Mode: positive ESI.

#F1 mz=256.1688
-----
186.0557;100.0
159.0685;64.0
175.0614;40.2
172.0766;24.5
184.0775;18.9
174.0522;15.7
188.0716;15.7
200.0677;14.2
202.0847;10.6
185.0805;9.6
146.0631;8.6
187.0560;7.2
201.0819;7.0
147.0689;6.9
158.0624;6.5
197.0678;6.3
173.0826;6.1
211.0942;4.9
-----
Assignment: Composition C17H22NO+; not identified further. May be an in-source fragment. Much of the strong signal is not assigned to this ion. Retention time: 4.3 min.

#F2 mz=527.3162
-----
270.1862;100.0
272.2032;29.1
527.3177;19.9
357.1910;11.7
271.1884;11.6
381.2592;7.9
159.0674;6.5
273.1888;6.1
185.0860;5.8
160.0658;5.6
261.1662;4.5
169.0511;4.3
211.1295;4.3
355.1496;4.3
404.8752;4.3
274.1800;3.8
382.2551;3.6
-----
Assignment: Best ion formula, uncertain: C26H48NaO9+. This scan alone may not settle the call. Much of the strong signal is not assigned to this ion. Retention time: 4.4 min.

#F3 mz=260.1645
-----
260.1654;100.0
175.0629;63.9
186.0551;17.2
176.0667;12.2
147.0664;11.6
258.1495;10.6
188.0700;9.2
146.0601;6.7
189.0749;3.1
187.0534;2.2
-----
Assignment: Ion C16H22NO2+, likely [M+H]+ of C16H21NO2; structure open. Retention time: 4.4 min.
Possible structures for C16H21NO2 [M+H]+ (probability): 2-heptyl-3-hydroxy-4(1H)-Quinolone, CCCCCCCc1nc2ccccc2c(O)c1O (0.39) | none of these (0.61)
Peaks: m/z 146.0601 C9H8NO+ | m/z 188.0700 C11H10NO2+ loss of C5H12 | m/z 260.1654 precursor

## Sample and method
Species: Pseudomonas aeruginosa
MS platform: microTOF LC
Study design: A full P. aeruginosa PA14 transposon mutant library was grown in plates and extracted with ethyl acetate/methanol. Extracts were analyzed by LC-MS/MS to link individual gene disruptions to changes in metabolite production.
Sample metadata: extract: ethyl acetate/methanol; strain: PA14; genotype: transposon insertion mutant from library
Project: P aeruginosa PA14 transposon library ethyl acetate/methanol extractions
